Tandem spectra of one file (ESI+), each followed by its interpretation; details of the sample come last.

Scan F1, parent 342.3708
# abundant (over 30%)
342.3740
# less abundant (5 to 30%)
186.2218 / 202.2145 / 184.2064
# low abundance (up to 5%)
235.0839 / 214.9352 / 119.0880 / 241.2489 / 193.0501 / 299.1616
Best ion formula, uncertain: C22H48NO+. This scan alone may not settle the call. Retention 4.7 min.

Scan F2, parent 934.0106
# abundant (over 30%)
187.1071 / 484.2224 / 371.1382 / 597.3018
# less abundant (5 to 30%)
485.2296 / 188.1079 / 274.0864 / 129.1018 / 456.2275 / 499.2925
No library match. Formula: undetermined. By mass alone: 129.1018 C6H13N2O+. Retention 4.9 min.

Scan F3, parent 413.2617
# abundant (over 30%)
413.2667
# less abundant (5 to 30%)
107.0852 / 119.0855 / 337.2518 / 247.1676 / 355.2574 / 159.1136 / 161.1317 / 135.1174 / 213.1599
Likely formula C24H38O4 ([M+Na]+, ion C24H38NaO4+). Class: Steroids and steroid derivatives. Retention 4.9 min.
Candidates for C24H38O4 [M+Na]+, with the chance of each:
- 3a,7k-chenodeoxy-cholic-acid, CC(CCC(=O)O)C1CCC2C3C(=O)CC4CC(O)CCC4(C)C3CCC12C (0.28)
- 12-Ketolithocholic acid, CC(CCC(=O)O)C1CCC2C3CCC4CC(O)CCC4(C)C3CC(=O)C12C (0.10)
- Apocholic acid, CC(CCC(=O)O)C1CCC2=C3CCC4CC(O)CCC4(C)C3CC(O)C21C (0.08)
- something else (0.54)
Peaks:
- m/z 107.0852 C8H11+
- m/z 119.0855 C9H11+
- m/z 135.1174 C10H15+
- m/z 161.1317 C12H17+
- m/z 247.1676 C16H23O2+
- m/z 337.2518 C24H33O+ loss of H5NaO3
- m/z 413.2667 C24H38NaO4+ (precursor)

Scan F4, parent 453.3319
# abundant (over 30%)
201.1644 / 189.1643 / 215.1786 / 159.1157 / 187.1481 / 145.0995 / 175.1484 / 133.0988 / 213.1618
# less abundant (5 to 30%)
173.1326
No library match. Formula: undetermined. By mass alone: 173.1326 C13H17+, 159.1157 C12H15+. Retention 4.1 min.

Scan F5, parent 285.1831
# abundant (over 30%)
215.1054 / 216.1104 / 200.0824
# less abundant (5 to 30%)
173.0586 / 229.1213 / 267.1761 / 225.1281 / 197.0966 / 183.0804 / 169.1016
Best ion formula, uncertain: C19H25O2+. This scan alone may not settle the call. Retention 5.0 min.
Peaks:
- m/z 169.1016 C13H13+
- m/z 173.0586 C11H9O2+
- m/z 183.0804 C13H11O+
- m/z 200.0824 C13H12O2+•
- m/z 215.1054 C14H15O2+ loss of C5H10
- m/z 229.1213 C15H17O2+ loss of C4H8

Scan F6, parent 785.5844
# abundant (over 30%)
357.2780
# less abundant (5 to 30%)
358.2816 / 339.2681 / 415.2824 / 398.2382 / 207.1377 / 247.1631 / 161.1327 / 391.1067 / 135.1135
Composition C48H81O8+; not identified further. This scan alone may not settle the call. Retention 4.2 min.
Candidates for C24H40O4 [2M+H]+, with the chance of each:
- Hyodeoxycholic acid, CC(CCC(=O)O)C1CCC2C3CC(O)C4CC(O)CCC4(C)C3CCC12C (0.24)
- Deoxycholic acid, CC(CCC(=O)O)C1CCC2C3CCC4CC(O)CCC4(C)C3CC(O)C12C (0.12)
- CC(CCC(=O)O)C1CCC2C3CCC4CC(O)CCC4(C)C3C(O)CC12C (0.08)
- ChenoDeoxyCholic acid, CC(CCC(=O)O)C1CCC2C3C(O)CC4CC(O)CCC4(C)C3CCC12C (0.07)
- 1beta,3alpha-Dihydroxy-5beta-cholan-24-oic Acid, CC(CCC(=O)O)C1CCC2C3CCC4CC(O)CC(O)C4(C)C3CCC12C (0.06)
- something else (0.43)
Peaks:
- m/z 161.1327 C12H17+
- m/z 207.1377 C13H19O2+
- m/z 339.2681 C24H35O+
- m/z 357.2780 C24H37O2+
- m/z 415.2824 C26H39O4+

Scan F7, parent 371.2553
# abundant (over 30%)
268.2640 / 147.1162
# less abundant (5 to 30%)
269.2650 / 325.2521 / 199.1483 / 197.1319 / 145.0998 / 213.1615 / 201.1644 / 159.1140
Composition C24H35O3+; not identified further. Another ion of the same compound would help confirm this. Much of the strong signal is not assigned to this ion. Retention 4.4 min.

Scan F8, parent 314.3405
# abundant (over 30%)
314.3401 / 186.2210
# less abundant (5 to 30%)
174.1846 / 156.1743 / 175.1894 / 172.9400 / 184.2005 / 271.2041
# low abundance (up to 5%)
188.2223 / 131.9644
Tentatively decyl-(8-hydroxyoctyl)-dimethylazanium, CCCCCCCCCC[N+](C)(C)CCCCCCCCO or a related isomer (C20H44NO, [M]+). Retention 4.1 min.
Candidates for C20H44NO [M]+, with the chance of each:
- decyl-(8-hydroxyoctyl)-dimethylazanium, CCCCCCCCCC[N+](C)(C)CCCCCCCCO (0.63)
- something else (0.37)
Peaks:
- m/z 156.1743 C10H22N+
- m/z 174.1846 C10H24NO+
- m/z 186.2210 C12H28N+
- m/z 314.3401 C20H44NO+ (precursor)

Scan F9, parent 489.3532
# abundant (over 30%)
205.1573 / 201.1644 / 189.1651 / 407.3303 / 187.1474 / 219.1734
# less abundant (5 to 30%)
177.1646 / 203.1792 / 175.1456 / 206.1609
Best ion formula, uncertain: C30H49O5+. The call may need more than this one scan. Retention 4.0 min.
Candidates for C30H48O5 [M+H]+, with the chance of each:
- euscaphic acid, CC1CCC2(C(=O)O)CCC3(C)C(=CCC4C5(C)CC(O)C(O)C(C)(C)C5CCC43C)C2C1(C)O (0.05)
- bayogenin, CC1(C)CCC2(C(=O)O)CCC3(C)C(=CCC4C5(C)CC(O)C(O)C(C)(CO)C5CCC43C)C2C1 (0.03)
- Asiatic Acid, CC1CCC2(C(=O)O)CCC3(C)C(=CCC4C5(C)CC(O)C(O)C(C)(CO)C5CCC43C)C2C1C (0.03)
- Madasiatic acid, CC1CCC2(C(=O)O)CCC3(C)C(=CCC4C5(C)CC(O)C(O)C(C)(C)C5C(O)CC43C)C2C1C (0.03)
- something else (0.86)
Peaks:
- m/z 187.1474 C14H19+
- m/z 203.1792 C15H23+
- m/z 205.1573 C14H21O+
- m/z 219.1734 C15H23O+
- m/z 407.3303 C29H43O+ loss of CH6O4

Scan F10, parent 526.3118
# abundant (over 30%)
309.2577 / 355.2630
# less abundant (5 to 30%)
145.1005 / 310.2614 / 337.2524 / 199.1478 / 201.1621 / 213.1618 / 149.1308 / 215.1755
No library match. Formula: undetermined. By mass alone: 145.1005 C11H13+. Retention 4.6 min.

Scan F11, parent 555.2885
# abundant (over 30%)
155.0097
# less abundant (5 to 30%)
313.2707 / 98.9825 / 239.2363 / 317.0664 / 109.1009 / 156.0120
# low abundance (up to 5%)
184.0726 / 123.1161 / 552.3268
Likely the lipid LPI 16:0 (C25H49O12P, [M+H-H2O]+). Retention 5.1 min.
Peaks:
- m/z 109.1009 C8H13+
- m/z 123.1161 C9H15+
- m/z 155.0097 C3H8O5P+
- m/z 239.2363 C16H31O+

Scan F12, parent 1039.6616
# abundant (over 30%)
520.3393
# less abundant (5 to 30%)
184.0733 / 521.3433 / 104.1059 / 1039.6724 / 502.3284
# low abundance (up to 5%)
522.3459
Best ion formula, uncertain: C52H101N2O14P2+. Much of the strong signal is not assigned to this ion. Retention 5.3 min.

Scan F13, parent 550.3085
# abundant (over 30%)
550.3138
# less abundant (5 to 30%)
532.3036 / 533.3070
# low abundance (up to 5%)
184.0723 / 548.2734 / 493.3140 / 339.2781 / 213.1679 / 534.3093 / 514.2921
Likely formula C31H45NO6 ([M+Na]+, ion C31H45NNaO6+). Class: Steroids and steroid derivatives. This scan alone may not settle the call. Retention 5.1 min.
Candidates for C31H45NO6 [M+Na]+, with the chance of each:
- CC(CCC(=O)Nc1ccc(O)c(C(=O)O)c1)C1CCC2C3CCC4CC(O)CCC4(C)C3CC(O)C12C (in silico) (0.13)
- CC(CCC(=O)Nc1ccc(O)c(C(=O)O)c1)C1CCC2C3C(O)CC4CC(O)CCC4(C)C3CCC12C (0.09)
- something else (0.78)
Peaks:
- m/z 184.0723 C10H11NNaO+
- m/z 493.3140 C29H44NNaO4+•
- m/z 532.3036 C31H43NNaO5+ loss of H2O
- m/z 550.3138 C31H45NNaO6+ (precursor)

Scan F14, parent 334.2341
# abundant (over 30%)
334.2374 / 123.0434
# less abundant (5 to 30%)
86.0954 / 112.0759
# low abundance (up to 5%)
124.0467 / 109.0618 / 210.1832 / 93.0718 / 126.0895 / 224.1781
Likely formula C20H31NO3 ([M+H]+, ion C20H32NO3+). This scan alone may not settle the call. Retention 4.4 min.
Candidates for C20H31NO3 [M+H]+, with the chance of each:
- O=C(CCCCCCCCc1ccc(O)c(O)c1)N1CCCCC1 (in silico) (0.19)
- something else (0.81)
Peaks:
- m/z 86.0954 C5H12N+
- m/z 112.0759 C6H10NO+
- m/z 123.0434 C7H7O2+
- m/z 334.2374 C20H32NO3+ (precursor)

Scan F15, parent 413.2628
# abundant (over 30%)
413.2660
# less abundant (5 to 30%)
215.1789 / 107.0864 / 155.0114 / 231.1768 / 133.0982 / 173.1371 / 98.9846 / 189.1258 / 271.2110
Best ion formula, uncertain: C24H38NaO4+. Retention 3.9 min.

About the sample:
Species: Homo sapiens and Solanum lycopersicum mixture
Instrument: maXis
Study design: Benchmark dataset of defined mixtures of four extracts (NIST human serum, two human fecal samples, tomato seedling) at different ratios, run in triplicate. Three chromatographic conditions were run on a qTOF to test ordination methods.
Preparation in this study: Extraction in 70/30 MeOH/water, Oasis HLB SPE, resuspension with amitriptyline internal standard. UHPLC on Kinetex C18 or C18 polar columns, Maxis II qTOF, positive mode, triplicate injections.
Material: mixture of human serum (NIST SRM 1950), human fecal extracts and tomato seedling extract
Extract: 70/30 methanol/water, SPE Oasis HLB
Serum percent: 25
Dataset: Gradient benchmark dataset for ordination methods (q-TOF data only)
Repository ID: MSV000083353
